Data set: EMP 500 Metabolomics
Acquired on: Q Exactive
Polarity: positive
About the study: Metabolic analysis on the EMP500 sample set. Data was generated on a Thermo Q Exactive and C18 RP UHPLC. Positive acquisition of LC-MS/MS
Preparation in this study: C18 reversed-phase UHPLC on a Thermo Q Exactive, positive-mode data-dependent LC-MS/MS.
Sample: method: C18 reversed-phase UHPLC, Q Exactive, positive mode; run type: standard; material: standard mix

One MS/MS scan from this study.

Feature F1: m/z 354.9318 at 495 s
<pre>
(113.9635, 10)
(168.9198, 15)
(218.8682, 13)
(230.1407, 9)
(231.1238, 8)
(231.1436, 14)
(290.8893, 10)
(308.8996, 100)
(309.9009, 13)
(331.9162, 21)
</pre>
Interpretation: Likely inorganic or metal-containing ion.
